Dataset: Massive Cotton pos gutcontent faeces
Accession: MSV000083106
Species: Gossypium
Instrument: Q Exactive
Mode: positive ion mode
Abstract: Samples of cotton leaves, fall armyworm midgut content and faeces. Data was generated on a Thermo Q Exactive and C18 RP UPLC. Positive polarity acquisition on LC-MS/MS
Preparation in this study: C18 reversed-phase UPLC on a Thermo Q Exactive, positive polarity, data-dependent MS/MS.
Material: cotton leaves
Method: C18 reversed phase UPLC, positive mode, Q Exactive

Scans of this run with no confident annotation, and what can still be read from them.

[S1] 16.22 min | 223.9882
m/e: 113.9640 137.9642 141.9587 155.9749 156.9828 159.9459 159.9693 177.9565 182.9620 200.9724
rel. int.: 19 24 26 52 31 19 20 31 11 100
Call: Reads as inorganic or metal-containing ion. Estimated probability 0.80.

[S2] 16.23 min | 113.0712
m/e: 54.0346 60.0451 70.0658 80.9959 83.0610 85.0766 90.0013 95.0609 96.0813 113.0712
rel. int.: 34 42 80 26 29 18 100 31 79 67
ann: [C3H4N+ loss of C2H5NO] [C2H6NO+ loss of C3H3N] [C4H8N+ loss of HNCO] - [C4H7N2+ loss of CH2O] [C4H9N2+ loss of CO] - [C5H7N2+ loss of H2O] - [C5H9N2O+ (precursor)]
Call: Likely formula C5H8N2O ([M+H]+, ion C5H9N2O+). Estimated probability 0.73.
Chance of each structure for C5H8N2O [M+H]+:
  13% 3-(2-oxoethylamino)propanenitrile, N#CCCNCC=O
  9% 2H-pyrimidin-1-ylmethanol, OCN1C=CC=NC1
  78% none of these

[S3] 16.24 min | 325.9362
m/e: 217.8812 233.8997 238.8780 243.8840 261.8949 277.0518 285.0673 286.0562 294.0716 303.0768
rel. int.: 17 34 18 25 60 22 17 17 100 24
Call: Reads as inorganic or metal-containing ion. This scan alone may not settle the call. Estimated probability 0.63.

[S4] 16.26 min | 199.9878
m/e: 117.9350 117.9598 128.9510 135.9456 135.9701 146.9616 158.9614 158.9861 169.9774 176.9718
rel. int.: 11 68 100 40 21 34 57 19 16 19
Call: Reads as inorganic or metal-containing ion. Estimated probability 0.80.

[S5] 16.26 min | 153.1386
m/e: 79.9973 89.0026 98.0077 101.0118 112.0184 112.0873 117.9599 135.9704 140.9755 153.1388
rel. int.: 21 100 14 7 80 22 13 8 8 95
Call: Ion formula C9H17N2+; adduct and structure open. This ion alone may not settle the call. Much of the strong signal is not assigned to this ion.

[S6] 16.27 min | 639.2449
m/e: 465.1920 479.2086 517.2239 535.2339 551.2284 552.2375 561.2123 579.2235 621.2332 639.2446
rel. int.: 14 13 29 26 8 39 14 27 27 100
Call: Likely formula C35H34N4O8 ([M+H]+, ion C35H35N4O8+).

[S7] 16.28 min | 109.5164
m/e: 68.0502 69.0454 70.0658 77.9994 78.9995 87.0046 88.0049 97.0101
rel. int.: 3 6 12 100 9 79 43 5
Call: Formula: undetermined. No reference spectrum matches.

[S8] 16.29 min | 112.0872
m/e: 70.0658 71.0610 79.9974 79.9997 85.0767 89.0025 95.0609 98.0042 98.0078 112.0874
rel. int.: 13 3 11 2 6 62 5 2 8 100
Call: Ion formula C5H10N3+; adduct and structure open. This scan alone may not settle the call.

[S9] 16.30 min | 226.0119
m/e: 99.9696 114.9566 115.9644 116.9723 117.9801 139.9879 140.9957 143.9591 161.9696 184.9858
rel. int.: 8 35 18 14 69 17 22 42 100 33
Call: Reads as inorganic or metal-containing ion. Estimated probability 0.80.

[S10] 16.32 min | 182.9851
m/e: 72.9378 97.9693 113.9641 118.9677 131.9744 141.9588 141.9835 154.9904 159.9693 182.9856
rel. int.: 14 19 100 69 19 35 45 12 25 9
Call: Probably not a sample metabolite as such: iron adduct ion, FeC5H7N2O2+. Estimated probability 0.93.

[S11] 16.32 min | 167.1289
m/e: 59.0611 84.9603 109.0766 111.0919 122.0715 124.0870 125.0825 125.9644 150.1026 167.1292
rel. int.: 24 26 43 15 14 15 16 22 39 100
ann: [C2H7N2+ loss of C6H8N2] - [C6H9N2+ loss of C2H6N2] [C6H11N2+ loss of C2H4N2] [C6H8N3+ loss of C2H7N] [C6H10N3+ loss of C2H5N] [C5H9N4+ loss of C3H6] - [C8H12N3+ loss of NH3] [C8H15N4+ (precursor)]
Call: Likely formula C8H14N4 ([M+H]+, ion C8H15N4+). Estimated probability 0.73.

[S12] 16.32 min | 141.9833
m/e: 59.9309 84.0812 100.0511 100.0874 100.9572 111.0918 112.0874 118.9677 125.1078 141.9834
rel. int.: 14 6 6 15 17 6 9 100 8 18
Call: Formula: undetermined. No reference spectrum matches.

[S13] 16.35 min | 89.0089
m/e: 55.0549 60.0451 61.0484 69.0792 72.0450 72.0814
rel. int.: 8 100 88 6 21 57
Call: Formula: undetermined. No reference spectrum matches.

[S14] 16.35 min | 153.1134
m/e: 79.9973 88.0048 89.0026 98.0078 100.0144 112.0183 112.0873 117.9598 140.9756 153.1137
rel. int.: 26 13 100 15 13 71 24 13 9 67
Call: Ion formula probably C7H13N4+. Much of the strong signal is not assigned to this ion.

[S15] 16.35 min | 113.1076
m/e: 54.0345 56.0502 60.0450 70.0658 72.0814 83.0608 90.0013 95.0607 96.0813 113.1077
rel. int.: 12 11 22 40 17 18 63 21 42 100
ann: [C3H4N+ loss of C3H9N] [C3H6N+ loss of C3H7N] - [C4H8N+ loss of C2H5N] [C4H10N+ loss of C2H3N] [C4H7N2+ loss of C2H6] - - [C6H10N+ loss of NH3] [C6H13N2+ (precursor)]
Call: Likely formula C6H12N2 ([M+H]+, ion C6H13N2+). Estimated probability 0.80.
Chance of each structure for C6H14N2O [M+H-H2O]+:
  14% N-acetylputrescine, CC(=O)NCCCCN
  86% none of these

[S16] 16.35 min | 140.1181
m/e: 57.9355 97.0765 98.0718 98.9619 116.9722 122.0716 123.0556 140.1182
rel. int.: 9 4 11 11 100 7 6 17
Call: Ion formula probably C7H14N3+. Much of the strong signal is not assigned to this ion.

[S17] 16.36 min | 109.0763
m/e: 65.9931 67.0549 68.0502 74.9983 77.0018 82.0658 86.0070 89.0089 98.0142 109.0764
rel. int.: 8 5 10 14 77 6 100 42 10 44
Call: Ion formula C6H9N2+; adduct and structure open. Possibly formed in the source. Much of the strong signal is not assigned to this ion.

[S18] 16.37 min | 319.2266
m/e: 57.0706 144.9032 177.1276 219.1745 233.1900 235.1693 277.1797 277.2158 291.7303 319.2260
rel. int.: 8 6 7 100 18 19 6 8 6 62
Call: Tentative formulas, best first: C20H31O3+ (49% of fragment height). If C20H31O3+: fragments: 235.1693 C15H23O2+, 233.1900 C16H25O+, 219.1745 C15H23O+, 177.1276 C12H17O+, 57.0706 C4H9+. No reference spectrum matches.

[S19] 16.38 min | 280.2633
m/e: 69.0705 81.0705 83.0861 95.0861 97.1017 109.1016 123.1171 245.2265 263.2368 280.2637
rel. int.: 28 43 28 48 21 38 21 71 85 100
ann: [C5H9+] [C6H9+ loss of C12H25NO] [C6H11+ loss of C12H23NO] [C7H11+ loss of C11H23NO] [C7H13+ loss of C11H21NO] [C8H13+ loss of C10H21NO] [C9H15+ loss of C9H19NO] [C18H29+ loss of H2O + NH3] - [C18H34NO+ (precursor)]
Call: Ion formula C18H34NO+; adduct and structure open. Estimated probability 1.00.

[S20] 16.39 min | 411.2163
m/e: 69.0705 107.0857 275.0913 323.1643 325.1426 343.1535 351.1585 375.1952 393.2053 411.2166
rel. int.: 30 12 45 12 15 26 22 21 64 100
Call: Ion formula probably C25H31O5+.

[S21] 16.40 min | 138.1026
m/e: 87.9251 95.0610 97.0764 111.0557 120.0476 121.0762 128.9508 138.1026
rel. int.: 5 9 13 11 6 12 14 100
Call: Ion formula C7H12N3+; adduct and structure open.

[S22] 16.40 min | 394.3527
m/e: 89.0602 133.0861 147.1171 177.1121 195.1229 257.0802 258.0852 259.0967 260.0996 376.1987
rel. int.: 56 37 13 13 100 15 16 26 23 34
ann: - - [C11H15+] - [C8H19O5+ loss of C13H29N] - - - - -
Call: Ion formula probably C21H48NO5+. Estimated probability 0.67.
Chance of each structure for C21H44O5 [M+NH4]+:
  38% 2-[2-[2-(2-tridecoxyethoxy)ethoxy]ethoxy]ethanol, CCCCCCCCCCCCCOCCOCCOCCOCCO
  62% none of these

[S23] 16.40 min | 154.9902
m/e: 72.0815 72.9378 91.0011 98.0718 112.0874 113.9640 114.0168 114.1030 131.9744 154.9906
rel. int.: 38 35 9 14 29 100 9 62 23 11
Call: Probably not a sample metabolite as such: iron adduct ion, FeC4H7N2O+. This scan alone may not settle the call. Estimated probability 0.92.

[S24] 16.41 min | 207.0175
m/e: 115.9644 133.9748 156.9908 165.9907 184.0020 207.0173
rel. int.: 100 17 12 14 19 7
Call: Reads as inorganic or metal-containing ion. Estimated probability 0.80.

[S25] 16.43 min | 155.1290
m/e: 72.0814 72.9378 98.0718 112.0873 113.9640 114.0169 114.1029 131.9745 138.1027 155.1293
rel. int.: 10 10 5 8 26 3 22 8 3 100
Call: Ion formula C7H15N4+; adduct and structure open.

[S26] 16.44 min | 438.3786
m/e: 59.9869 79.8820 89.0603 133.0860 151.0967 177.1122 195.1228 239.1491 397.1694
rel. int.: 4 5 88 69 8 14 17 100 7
ann: - - - - [C6H15O4+] - [C8H19O5+] [C10H23O6+ loss of C13H29N] -
Call: Likely formula C23H48O6 ([M+NH4]+, ion C23H52NO6+). Class: Organooxygen compounds. Estimated probability 0.88.
Chance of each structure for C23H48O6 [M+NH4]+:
  20% 2-[2-[2-[2-(2-tridecoxyethoxy)ethoxy]ethoxy]ethoxy]ethanol, CCCCCCCCCCCCCOCCOCCOCCOCCOCCO
  11% CCCCCCCCCCCC(C)OCCOCCOCCOCCOCCO (in silico)
  69% none of these

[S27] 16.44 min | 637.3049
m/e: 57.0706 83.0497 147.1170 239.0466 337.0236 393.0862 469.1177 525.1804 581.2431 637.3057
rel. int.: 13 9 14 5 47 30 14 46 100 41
ann: [C4H9+] [C5H7O+] [C11H15+] - - - [C21H27O8P2+ loss of C12H24] [C25H35O8P2+ loss of C8H16] [C29H43O8P2+ loss of C4H8] [C33H51O8P2+ (precursor)]
Call: Tentatively CC(C)(C)c1ccc(OP2(=O)OCC3(CO2)COP(=O)(Oc2ccc(C(C)(C)C)cc2C(C)(C)C)OC3)c(C(C)(C)C)c1 (C33H50O8P2, [M+H]+). Estimated probability 0.65.
Chance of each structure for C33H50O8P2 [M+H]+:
  65% CC(C)(C)c1ccc(OP2(=O)OCC3(CO2)COP(=O)(Oc2ccc(C(C)(C)C)cc2C(C)(C)C)OC3)c(C(C)(C)C)c1
  35% none of these

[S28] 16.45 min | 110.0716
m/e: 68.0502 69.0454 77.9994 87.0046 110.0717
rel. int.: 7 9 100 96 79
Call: Ion formula C5H8N3+; adduct and structure open. This scan alone may not settle the call. Much of the strong signal is not assigned to this ion.

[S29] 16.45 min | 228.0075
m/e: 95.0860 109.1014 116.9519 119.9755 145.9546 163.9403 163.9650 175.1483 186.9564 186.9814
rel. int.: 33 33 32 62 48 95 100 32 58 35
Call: Reads as inorganic or metal-containing ion. Estimated probability 0.80.

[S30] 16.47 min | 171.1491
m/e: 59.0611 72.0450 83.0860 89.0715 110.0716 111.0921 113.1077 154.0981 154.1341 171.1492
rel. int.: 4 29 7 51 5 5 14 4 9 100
ann: [C2H7N2+ loss of C7H12O] [C3H6NO+ loss of C6H13N] [C6H11+ loss of C3H8N2O] [C3H9N2O+ loss of C6H10] - [C6H11N2+ loss of C3H8O] [C6H13N2+ loss of C3H6O] - - [C9H19N2O+ (precursor)]
Call: Tentatively 3-Cyclohexyl-1,1-dimethylurea, CN(C)C(=O)NC1CCCCC1 (C9H18N2O, [M+H]+). Estimated probability 0.66.
Chance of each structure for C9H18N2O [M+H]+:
  66% 3-Cyclohexyl-1,1-dimethylurea, CN(C)C(=O)NC1CCCCC1
  34% none of these

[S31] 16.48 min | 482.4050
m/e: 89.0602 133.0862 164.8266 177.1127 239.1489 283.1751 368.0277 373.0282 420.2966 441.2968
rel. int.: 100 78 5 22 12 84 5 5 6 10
ann: - - - - [C10H23O6+] - - - - -
Call: Likely formula C25H52O7 ([M+NH4]+, ion C25H56NO7+). Estimated probability 0.87.
Chance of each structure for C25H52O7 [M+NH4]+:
  27% CCCCCCCCCCCCCOCCOCCOCCOCCOCCOCCO
  8% CCCCCCCCCCCC(C)OCCOCCOCCOCCOCCOCCO (in silico)
  65% none of these

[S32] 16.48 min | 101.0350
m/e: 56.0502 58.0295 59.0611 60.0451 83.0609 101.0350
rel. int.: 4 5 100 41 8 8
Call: Formula: undetermined. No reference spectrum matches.

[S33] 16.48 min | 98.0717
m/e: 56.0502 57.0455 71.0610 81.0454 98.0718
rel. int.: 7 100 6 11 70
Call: Precursor loses NH3 to 81.0454. Small ions: 81.0454 C4H5N2+, 71.0610 C3H7N2+, 57.0455 C2H5N2+, 56.0502 C3H6N+. Formula: undetermined. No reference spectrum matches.

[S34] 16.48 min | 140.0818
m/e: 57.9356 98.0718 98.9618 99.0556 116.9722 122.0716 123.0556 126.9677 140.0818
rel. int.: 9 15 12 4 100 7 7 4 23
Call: Likely formula C6H9N3O ([M+H]+, ion C6H10N3O+). Much of the strong signal is not assigned to this ion.
